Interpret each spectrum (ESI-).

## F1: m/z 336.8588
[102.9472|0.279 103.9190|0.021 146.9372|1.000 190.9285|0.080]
Reads as inorganic or metal-containing ion. Confidence 0.80. Retention time: 20.3 min. Collision energy 30.

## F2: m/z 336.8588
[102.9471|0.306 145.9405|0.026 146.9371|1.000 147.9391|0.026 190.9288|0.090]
Reads as inorganic or metal-containing ion. Confidence 0.80. Retention time: 20.4 min. Collision energy 30.

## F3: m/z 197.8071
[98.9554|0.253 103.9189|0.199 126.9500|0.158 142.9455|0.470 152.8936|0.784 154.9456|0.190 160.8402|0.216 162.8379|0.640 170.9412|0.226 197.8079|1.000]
Reads as inorganic or metal-containing ion. Confidence 0.80. Retention time: 20.3 min. Collision energy 30.

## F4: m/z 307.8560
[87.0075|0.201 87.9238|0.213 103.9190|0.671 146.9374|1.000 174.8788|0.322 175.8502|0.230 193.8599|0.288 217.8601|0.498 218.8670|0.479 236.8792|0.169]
Reads as inorganic or metal-containing ion. Confidence 0.80. Retention time: 20.4 min. Collision energy 30.

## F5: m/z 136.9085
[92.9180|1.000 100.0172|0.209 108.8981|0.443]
Reads as inorganic or metal-containing ion. This scan alone may not settle the call. Confidence 0.78. Retention time: 20.1 min. Collision energy 30.

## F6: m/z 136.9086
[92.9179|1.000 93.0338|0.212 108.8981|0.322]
Reads as inorganic or metal-containing ion. Confidence 0.80. Retention time: 20.3 min. Collision energy 30.

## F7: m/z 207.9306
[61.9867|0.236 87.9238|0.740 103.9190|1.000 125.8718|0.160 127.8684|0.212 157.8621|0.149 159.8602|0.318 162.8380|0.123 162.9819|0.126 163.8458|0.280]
Reads as inorganic or metal-containing ion. Confidence 0.80. Retention time: 20.2 min. Collision energy 30.

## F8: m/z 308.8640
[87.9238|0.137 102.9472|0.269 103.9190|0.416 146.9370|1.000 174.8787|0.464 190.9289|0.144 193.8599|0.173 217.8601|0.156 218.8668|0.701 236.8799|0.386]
Reads as inorganic or metal-containing ion. Confidence 0.80. Retention time: 20.1 min. Collision energy 30.

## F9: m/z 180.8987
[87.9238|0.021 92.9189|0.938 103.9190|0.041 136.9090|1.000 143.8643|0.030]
Reads as inorganic or metal-containing ion. Confidence 0.80. Retention time: 20.4 min. Collision energy 30.

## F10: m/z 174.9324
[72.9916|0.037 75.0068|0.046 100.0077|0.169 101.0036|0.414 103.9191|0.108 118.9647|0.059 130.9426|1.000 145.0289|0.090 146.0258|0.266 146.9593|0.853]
Reads as iron adduct ion (FeC2N4ONa-). Confidence 0.77. Retention time: 20.2 min. Collision energy 30.

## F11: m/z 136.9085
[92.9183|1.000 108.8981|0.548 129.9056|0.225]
Reads as inorganic or metal-containing ion. This scan alone may not settle the call. Confidence 0.78. Retention time: 20.4 min. Collision energy 30.

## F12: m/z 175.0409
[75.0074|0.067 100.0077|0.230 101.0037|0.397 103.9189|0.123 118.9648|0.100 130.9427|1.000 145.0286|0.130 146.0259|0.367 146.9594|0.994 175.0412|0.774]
Precursor loses CH2O to 145.0286, C2H5NO2 to 100.0077. No confident formula. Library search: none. Retention time: 20.2 min. Collision energy 30.

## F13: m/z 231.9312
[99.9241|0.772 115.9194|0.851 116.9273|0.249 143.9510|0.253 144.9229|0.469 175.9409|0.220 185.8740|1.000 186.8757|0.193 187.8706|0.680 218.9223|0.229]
Reads as inorganic or metal-containing ion. Confidence 0.80. Retention time: 20.2 min. Collision energy 30.

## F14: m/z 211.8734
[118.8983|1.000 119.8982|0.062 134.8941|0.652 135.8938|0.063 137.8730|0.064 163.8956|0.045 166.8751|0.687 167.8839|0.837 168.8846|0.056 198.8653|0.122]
Reads as inorganic or metal-containing ion. Confidence 0.80. Retention time: 20.4 min. Collision energy 30.

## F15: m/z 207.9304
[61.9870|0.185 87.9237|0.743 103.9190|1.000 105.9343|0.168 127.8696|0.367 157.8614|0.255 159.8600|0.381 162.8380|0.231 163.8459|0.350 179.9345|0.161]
Reads as inorganic or metal-containing ion. Confidence 0.80. Retention time: 20.4 min. Collision energy 30.

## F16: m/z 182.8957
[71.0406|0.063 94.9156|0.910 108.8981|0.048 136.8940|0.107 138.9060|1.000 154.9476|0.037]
Reads as inorganic or metal-containing ion. Confidence 0.80. Retention time: 20.3 min. Collision energy 30.

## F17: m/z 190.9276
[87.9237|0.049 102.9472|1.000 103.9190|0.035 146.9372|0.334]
Reads as inorganic or metal-containing ion. Confidence 0.80. Retention time: 20.4 min. Collision energy 30.

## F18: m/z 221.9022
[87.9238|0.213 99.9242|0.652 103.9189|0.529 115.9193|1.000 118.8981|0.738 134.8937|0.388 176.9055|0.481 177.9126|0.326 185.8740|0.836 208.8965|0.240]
Reads as inorganic or metal-containing ion. Confidence 0.80. Retention time: 20.1 min. Collision energy 30.

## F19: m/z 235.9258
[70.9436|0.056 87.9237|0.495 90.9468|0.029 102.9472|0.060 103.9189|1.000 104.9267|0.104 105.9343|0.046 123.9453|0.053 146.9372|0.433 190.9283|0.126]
Reads as inorganic or metal-containing ion. Confidence 0.80. Retention time: 20.4 min. Collision energy 30.

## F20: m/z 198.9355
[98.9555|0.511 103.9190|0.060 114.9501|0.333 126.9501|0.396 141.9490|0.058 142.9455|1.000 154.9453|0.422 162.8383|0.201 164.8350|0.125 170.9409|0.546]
Reads as inorganic or metal-containing ion. Confidence 0.80. Retention time: 20.2 min. Collision energy 30.

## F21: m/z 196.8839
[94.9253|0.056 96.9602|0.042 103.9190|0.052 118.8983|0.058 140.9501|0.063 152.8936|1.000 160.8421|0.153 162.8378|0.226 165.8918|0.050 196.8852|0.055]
Reads as inorganic or metal-containing ion. Confidence 0.80. Retention time: 20.1 min. Collision energy 30.

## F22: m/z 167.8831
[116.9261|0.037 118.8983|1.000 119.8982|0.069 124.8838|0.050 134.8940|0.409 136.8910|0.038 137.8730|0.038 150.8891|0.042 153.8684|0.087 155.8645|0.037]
Reads as inorganic or metal-containing ion. Confidence 0.80. Retention time: 20.2 min. Collision energy 30.

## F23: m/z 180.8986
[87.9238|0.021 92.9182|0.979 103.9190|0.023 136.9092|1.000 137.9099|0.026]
Reads as inorganic or metal-containing ion. Confidence 0.80. Retention time: 20.1 min. Collision energy 30.

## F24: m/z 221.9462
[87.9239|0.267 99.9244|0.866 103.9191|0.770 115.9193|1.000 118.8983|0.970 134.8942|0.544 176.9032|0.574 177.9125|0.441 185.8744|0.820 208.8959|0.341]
Reads as inorganic or metal-containing ion. Confidence 0.80. Retention time: 20.1 min. Collision energy 30.

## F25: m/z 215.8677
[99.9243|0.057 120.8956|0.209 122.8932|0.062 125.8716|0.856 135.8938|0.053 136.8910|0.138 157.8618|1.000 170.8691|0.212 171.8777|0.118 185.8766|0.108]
Reads as inorganic or metal-containing ion. Confidence 0.80. Retention time: 20.1 min. Collision energy 30.

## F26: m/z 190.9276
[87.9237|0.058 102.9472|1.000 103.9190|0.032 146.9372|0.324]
Reads as inorganic or metal-containing ion. Confidence 0.80. Retention time: 20.3 min. Collision energy 30.

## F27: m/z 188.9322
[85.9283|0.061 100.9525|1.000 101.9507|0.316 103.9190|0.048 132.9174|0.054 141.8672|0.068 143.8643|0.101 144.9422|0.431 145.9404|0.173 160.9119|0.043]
Reads as inorganic or metal-containing ion. Confidence 0.80. Retention time: 20.5 min. Collision energy 30.

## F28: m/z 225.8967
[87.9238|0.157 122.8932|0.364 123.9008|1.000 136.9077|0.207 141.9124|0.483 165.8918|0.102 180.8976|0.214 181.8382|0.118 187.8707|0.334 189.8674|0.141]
Reads as inorganic or metal-containing ion. Confidence 0.80. Retention time: 20.1 min. Collision energy 30.

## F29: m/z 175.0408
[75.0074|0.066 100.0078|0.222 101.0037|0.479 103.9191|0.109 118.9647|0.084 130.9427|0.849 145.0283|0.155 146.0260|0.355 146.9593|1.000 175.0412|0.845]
Precursor loses CH2O to 145.0283, C2H5NO2 to 100.0078. No confident formula. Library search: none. Retention time: 20.4 min. Collision energy 30.

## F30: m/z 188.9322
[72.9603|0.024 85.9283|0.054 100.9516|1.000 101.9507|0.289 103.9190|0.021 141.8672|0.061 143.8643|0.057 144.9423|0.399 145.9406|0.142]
Reads as inorganic or metal-containing ion. Confidence 0.80. Retention time: 20.3 min. Collision energy 30.

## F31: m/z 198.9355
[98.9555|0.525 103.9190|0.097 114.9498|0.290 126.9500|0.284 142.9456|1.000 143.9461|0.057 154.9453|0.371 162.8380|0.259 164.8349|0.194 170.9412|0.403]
Reads as inorganic or metal-containing ion. Confidence 0.80. Retention time: 20.4 min. Collision energy 30.

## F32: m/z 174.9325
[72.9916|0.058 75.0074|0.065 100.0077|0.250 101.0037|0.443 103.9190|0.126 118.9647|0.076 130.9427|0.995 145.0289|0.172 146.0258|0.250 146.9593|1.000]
Reads as iron adduct ion (FeC2N4ONa-). Confidence 0.77. Retention time: 20.4 min. Collision energy 30.

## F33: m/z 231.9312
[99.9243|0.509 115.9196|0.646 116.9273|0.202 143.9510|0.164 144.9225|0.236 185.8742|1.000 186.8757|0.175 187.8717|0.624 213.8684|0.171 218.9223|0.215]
Reads as inorganic or metal-containing ion. Confidence 0.80. Retention time: 20.3 min. Collision energy 30.

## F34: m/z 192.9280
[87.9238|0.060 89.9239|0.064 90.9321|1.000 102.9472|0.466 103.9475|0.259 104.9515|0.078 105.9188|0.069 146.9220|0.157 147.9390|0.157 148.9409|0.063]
Reads as inorganic or metal-containing ion. Confidence 0.80. Retention time: 20.1 min. Collision energy 30.

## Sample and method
Sample origin: Homo sapiens
MS platform: Agilent 6545 QTOF
Genotype: KDM2B knockdown (shKDM2B)
Extract: 80% methanol
Strain: MDA-MB-231
Material: breast cancer cells
Sample: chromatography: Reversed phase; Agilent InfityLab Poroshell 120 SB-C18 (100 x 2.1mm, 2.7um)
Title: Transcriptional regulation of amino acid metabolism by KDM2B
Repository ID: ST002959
